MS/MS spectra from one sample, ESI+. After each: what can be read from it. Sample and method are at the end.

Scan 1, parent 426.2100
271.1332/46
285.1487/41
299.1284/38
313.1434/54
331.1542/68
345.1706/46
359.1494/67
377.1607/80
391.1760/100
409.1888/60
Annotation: No formula scored well. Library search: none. Observed at 433 s.

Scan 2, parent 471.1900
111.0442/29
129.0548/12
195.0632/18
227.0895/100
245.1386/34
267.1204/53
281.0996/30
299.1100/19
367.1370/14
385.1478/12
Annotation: Small ions: 129.0548 C6H9O3+, 111.0442 C6H7O2+. No formula scored well. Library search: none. Observed at 433 s.

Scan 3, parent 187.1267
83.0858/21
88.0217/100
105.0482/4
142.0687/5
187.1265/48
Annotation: Likely 3-cyclohexyl-1,1-dimethylthiourea, CN(C)C(=S)NC1CCCCC1 (C9H18N2S, [M+H]+). Observed at 435 s.
Peak formulas, by exact mass: 83.0858 C6H11+ (C3H8N2S lost); 88.0217 C3H6NS+ (C6H13N lost); 142.0687 C7H12NS+ (C2H7N lost); 187.1265 C9H19N2S+ precursor
Chance of each structure for C9H18N2S [M+H]+: 3-cyclohexyl-1,1-dimethylthiourea, CN(C)C(=S)NC1CCCCC1: 0.76; none of these: 0.24

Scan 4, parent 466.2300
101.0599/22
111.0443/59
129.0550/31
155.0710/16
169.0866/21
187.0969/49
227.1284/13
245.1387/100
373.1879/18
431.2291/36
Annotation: Best ion formula, uncertain: C20H36NO11+. Observed at 435 s.
Peak formulas, by exact mass: 101.0599 C5H9O2+; 111.0443 C6H7O2+; 129.0550 C6H9O3+; 155.0710 C8H11O3+; 169.0866 C9H13O3+; 187.0969 C9H15O4+; 227.1284 C12H19O4+; 245.1387 C12H21O5+
Chance of each structure for C20H32O11 [M+NH4]+: CC(O)CC(=O)OC(C)CC(=O)OC(C)CC(=O)OC(C)CC(=O)OC(C)CC(=O)O: 0.36; none of these: 0.64

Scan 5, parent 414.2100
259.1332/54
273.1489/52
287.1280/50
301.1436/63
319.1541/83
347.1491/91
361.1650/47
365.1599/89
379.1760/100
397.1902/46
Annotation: No formula scored well. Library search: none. Observed at 438 s.

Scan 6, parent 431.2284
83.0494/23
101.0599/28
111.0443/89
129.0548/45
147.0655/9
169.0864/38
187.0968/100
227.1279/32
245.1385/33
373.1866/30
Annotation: C21H35O9+; most likely C21H34O9 as [M+H]+. No structure assigned. Observed at 439 s.
Peak formulas, by exact mass: 83.0494 C5H7O+; 101.0599 C5H9O2+; 111.0443 C6H7O2+; 129.0548 C6H9O3+; 147.0655 C6H11O4+; 169.0864 C9H13O3+; 187.0968 C9H15O4+; 227.1279 C12H19O4+; 245.1385 C12H21O5+ (C9H14O4 lost); 373.1866 C18H29O8+ (C3H6O lost)

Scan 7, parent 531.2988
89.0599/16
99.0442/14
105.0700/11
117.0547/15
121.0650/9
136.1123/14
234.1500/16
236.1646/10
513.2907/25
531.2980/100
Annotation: Small ions: 136.1123 C9H14N+, 121.0650 C8H9O+, 117.0547 C5H9O3+, 105.0700 C8H9+, 99.0442 C5H7O2+, 89.0599 C4H9O2+. No formula scored well. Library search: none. Observed at 441 s.

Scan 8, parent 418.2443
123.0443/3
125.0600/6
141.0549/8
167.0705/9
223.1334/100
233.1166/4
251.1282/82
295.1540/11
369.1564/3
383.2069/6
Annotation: C20H36NO8+; most likely C20H32O8 as [M+NH4]+. No structure assigned. Observed at 442 s.
Peak formulas, by exact mass: 125.0600 C7H9O2+; 141.0549 C7H9O3+; 167.0705 C9H11O3+; 223.1334 C13H19O3+ (C7H17NO5 lost); 383.2069 C20H31O7+ (H2O + NH3 lost)

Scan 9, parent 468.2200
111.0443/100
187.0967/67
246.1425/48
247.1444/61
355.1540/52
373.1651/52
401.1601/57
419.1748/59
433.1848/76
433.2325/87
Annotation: Small ions: 111.0443 C6H7O2+. No formula scored well. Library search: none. Observed at 443 s.

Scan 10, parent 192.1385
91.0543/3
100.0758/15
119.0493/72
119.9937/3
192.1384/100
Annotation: Tentatively DEET, CCN(CC)C(=O)c1cccc(C)c1 (C12H17NO, [M+H]+). Observed at 443 s.
Peak formulas, by exact mass: 100.0758 C5H10NO+ (C7H8 lost); 119.0493 C8H7O+ (C4H11N lost); 192.1384 C12H18NO+ precursor
Chance of each structure for C12H17NO [M+H]+: DEET, CCN(CC)C(=O)c1cccc(C)c1: 0.52; none of these: 0.48

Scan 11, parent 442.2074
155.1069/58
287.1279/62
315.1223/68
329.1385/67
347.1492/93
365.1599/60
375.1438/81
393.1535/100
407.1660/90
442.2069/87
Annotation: C21H32NO9+; most likely C21H28O9 as [M+NH4]+. No structure assigned. Observed at 444 s.
Peak formulas, by exact mass: 155.1069 C9H15O2+; 315.1223 C18H19O5+ (C3H13NO4 lost); 329.1385 C19H21O5+ (C2H11NO4 lost); 347.1492 C19H23O6+ (C2H9NO3 lost); 365.1599 C19H25O7+ (C2H7NO2 lost); 375.1438 C20H23O7+ (CH9NO2 lost); 442.2069 C21H32NO9+ precursor

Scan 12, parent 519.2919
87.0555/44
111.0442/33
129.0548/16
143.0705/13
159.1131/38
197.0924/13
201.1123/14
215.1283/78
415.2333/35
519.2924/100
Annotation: C24H43N2O10+; most likely C24H42N2O10 as [M+H]+. No structure assigned. Observed at 444 s.
Peak formulas, by exact mass: 87.0555 C3H7N2O+; 111.0442 C6H7O2+; 129.0548 C6H9O3+; 143.0705 C7H11O3+; 159.1131 C7H15N2O2+; 197.0924 C9H13N2O3+; 201.1123 C10H17O4+; 215.1283 C11H19O4+; 415.2333 C21H35O8+ (C3H8N2O2 lost); 519.2924 C24H43N2O10+ precursor

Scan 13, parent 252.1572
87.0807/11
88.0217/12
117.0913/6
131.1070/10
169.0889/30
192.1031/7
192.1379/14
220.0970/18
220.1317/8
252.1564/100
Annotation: Ion formula C12H23NNaO3+; adduct and structure open. This ion alone may not settle the call. Observed at 445 s.

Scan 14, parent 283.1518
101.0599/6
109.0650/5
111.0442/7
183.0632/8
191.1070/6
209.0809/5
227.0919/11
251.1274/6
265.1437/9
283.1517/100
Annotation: Small ions: 101.0599 C5H9O2+. No formula scored well. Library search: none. Observed at 446 s.

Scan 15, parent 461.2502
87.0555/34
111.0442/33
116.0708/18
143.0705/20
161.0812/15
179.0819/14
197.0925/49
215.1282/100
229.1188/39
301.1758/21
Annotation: C21H37N2O9+; most likely C21H36N2O9 as [M+H]+. No structure assigned. Observed at 448 s.
Peak formulas, by exact mass: 87.0555 C3H7N2O+; 111.0442 C6H7O2+; 116.0708 C5H10NO2+; 143.0705 C7H11O3+; 161.0812 C7H13O4+; 179.0819 C9H11N2O2+; 197.0925 C9H13N2O3+; 215.1282 C11H19O4+; 229.1188 C10H17N2O4+; 301.1758 C14H25N2O5+ (C7H12O4 lost)

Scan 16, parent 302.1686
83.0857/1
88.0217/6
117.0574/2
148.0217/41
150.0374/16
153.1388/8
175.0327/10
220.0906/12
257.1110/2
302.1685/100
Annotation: Candidate ion formulas, none certain: C17H24N3S+ (92% of fragment height). Top candidate: [M+H]+ of C17H23N3S. Under C17H24N3S+: fragments: 257.1110 C15H17N2S+, 220.0906 C11H14N3S+, 175.0327 C9H7N2S+, 153.1388 C9H17N2+, 150.0374 C8H8NS+, 148.0217 C8H6NS+, 88.0217 C3H6NS+. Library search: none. Observed at 450 s.

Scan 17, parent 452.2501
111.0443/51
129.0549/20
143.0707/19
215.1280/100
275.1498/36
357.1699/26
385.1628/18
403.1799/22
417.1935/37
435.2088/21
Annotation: C20H38NO10+; most likely C20H34O10 as [M+NH4]+. No structure assigned. A better scan would help confirm this. Observed at 451 s.
Peak formulas, by exact mass: 111.0443 C6H7O2+; 129.0549 C6H9O3+; 143.0707 C7H11O3+; 215.1280 C11H19O4+; 275.1498 C13H23O6+ (C7H15NO4 lost)

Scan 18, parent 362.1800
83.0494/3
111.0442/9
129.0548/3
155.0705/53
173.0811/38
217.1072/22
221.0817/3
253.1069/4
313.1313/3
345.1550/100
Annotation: Tentatively 1,4,11,14-tetraoxacycloicosane-5,10,15,20-tetrone, O=C1CCCCC(=O)OCCOC(=O)CCCCC(=O)OCCO1 (C16H24O8, [M+NH4]+). Observed at 452 s.
Peak formulas, by exact mass: 111.0442 C6H7O2+; 155.0705 C8H11O3+; 173.0811 C8H13O4+ (C8H15NO4 lost); 217.1072 C10H17O5+ (C6H11NO3 lost); 345.1550 C16H25O8+ (NH3 lost)
Chance of each structure for C16H24O8 [M+NH4]+: 1,4,11,14-tetraoxacycloicosane-5,10,15,20-tetrone, O=C1CCCCC(=O)OCCOC(=O)CCCCC(=O)OCCO1: 0.53; 1,6,11,16-tetraoxacycloicosane-2,5,12,15-tetrone, O=C1CCC(=O)OCCCCOC(=O)CCC(=O)OCCCCO1: 0.03; none of these: 0.44

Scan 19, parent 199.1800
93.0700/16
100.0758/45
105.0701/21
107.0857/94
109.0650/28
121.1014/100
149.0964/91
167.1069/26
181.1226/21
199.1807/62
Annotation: C11H23N2O+; most likely C11H22N2O as [M+H]+. No structure assigned. Observed at 453 s.
Peak formulas, by exact mass: 93.0700 C7H9+ (C4H14N2O lost); 100.0758 C5H10NO+ (C6H13N lost); 105.0701 C8H9+ (C3H14N2O lost); 107.0857 C8H11+ (C3H12N2O lost); 109.0650 C7H9O+ (C4H14N2 lost); 121.1014 C9H13+ (C2H10N2O lost); 199.1807 C11H23N2O+ precursor

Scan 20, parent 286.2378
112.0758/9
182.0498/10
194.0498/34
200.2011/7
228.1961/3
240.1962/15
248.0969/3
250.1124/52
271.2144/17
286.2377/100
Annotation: Best ion formula, uncertain: C16H32NO3+. A better scan would help confirm this. Observed at 456 s.

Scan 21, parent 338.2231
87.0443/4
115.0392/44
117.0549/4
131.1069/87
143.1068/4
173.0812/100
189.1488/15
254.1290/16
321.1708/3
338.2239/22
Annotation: Small ions: 131.1069 C7H15O2+, 115.0392 C5H7O3+. No formula scored well. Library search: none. Observed at 457 s.

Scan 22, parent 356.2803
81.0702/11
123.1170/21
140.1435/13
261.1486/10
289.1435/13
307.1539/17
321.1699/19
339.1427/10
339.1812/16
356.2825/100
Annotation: Small ions: 140.1435 C9H18N+, 123.1170 C9H15+, 81.0702 C6H9+. No formula scored well. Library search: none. Observed at 458 s.

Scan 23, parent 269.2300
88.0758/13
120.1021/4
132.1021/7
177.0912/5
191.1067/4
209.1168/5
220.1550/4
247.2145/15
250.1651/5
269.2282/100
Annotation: Small ions: 88.0758 C4H10NO+. No formula scored well. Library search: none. Observed at 460 s.

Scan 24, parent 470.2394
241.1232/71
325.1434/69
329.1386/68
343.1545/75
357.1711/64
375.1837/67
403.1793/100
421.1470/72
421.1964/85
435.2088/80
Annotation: C23H36NO9+; most likely C23H32O9 as [M+NH4]+. No structure assigned. Observed at 461 s.

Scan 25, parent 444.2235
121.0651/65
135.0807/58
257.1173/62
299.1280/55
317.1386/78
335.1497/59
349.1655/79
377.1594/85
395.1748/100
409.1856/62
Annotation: C21H34NO9+; most likely C21H30O9 as [M+NH4]+. No structure assigned. Observed at 461 s.
Peak formulas, by exact mass: 121.0651 C8H9O+; 135.0807 C9H11O+; 299.1280 C18H19O4+ (C3H15NO5 lost); 317.1386 C18H21O5+ (C3H13NO4 lost); 335.1497 C18H23O6+ (C3H11NO3 lost); 349.1655 C19H25O6+ (C2H9NO3 lost); 377.1594 C20H25O7+ (CH9NO2 lost); 409.1856 C21H29O8+ (H2O + NH3 lost)

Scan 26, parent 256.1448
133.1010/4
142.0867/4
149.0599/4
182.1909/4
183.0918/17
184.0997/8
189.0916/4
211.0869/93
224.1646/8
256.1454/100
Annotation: C15H18N3O+; most likely C15H17N3O as [M+H]+. No structure assigned. Observed at 462 s.
Peak formulas, by exact mass: 183.0918 C12H11N2+ (C3H7NO lost); 211.0869 C13H11N2O+ (C2H7N lost); 256.1454 C15H18N3O+ precursor

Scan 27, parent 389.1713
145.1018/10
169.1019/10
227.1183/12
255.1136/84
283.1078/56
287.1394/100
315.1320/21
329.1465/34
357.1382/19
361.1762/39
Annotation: C20H25N2O6+; most likely C20H24N2O6 as [M+H]+. No structure assigned. Observed at 462 s.
Peak formulas, by exact mass: 145.1018 C11H13+; 169.1019 C13H13+; 227.1183 C14H15N2O+ (C6H10O5 lost); 255.1136 C15H15N2O2+ (C5H10O4 lost); 283.1078 C16H15N2O3+ (C4H10O3 lost); 287.1394 C16H19N2O3+ (C4H6O3 lost); 361.1762 C19H25N2O5+ (CO lost)

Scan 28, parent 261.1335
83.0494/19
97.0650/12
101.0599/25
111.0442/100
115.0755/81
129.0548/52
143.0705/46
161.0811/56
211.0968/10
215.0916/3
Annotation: C12H21O6+; most likely C12H20O6 as [M+H]+. No structure assigned. Observed at 464 s.
Peak formulas, by exact mass: 83.0494 C5H7O+ (C7H14O5 lost); 97.0650 C6H9O+ (C6H12O5 lost); 101.0599 C5H9O2+ (C7H12O4 lost); 111.0442 C6H7O2+ (C6H14O4 lost); 115.0755 C6H11O2+ (C6H10O4 lost); 129.0548 C6H9O3+ (C6H12O3 lost); 143.0705 C7H11O3+ (C5H10O3 lost); 161.0811 C7H13O4+ (C5H8O2 lost); 211.0968 C11H15O4+ (CH6O2 lost)

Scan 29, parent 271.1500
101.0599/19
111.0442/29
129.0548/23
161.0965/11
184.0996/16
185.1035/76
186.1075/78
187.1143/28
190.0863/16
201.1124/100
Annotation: Small ions: 101.0599 C5H9O2+. No formula scored well. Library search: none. Observed at 467 s.

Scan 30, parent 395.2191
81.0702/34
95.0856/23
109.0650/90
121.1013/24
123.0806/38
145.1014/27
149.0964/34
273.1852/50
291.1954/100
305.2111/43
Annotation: Small ions: 149.0964 C10H13O+, 145.1014 C11H13+, 123.0806 C8H11O+, 121.1013 C9H13+, 109.0650 C7H9O+, 95.0856 C7H11+, 81.0702 C6H9+. Candidate ion formulas, none certain: C20H31N2O6+ (100% of fragment height). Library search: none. Observed at 467 s.

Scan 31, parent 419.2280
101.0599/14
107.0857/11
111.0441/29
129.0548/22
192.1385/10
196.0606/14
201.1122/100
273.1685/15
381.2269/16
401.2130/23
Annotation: Best ion formula, uncertain: C20H35O9+. Observed at 468 s.
Peak formulas, by exact mass: 101.0599 C5H9O2+; 107.0857 C8H11+; 111.0441 C6H7O2+; 129.0548 C6H9O3+; 201.1122 C10H17O4+

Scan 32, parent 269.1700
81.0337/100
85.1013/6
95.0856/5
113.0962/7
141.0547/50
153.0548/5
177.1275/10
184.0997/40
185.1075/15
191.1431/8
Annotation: Small ions: 113.0962 C7H13O+, 85.1013 C6H13+, 81.0337 C5H5O+. No formula scored well. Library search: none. Observed at 469 s.

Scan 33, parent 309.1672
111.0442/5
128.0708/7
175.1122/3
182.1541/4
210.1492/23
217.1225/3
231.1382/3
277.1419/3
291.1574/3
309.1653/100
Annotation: Mass differences fit H2O to 291.1574, CH4O to 277.1419. Small ions: 128.0708 C6H10NO2+, 111.0442 C6H7O2+. No formula scored well. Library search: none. Observed at 469 s.

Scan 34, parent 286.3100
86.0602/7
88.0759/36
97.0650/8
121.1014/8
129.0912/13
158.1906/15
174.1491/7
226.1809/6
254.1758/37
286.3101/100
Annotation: Small ions: 158.1906 C10H24N+, 88.0759 C4H10NO+, 86.0602 C4H8NO+. No formula scored well. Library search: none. Observed at 470 s.

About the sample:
Source given for the study: environmental samples
MS platform: Q Exactive
Study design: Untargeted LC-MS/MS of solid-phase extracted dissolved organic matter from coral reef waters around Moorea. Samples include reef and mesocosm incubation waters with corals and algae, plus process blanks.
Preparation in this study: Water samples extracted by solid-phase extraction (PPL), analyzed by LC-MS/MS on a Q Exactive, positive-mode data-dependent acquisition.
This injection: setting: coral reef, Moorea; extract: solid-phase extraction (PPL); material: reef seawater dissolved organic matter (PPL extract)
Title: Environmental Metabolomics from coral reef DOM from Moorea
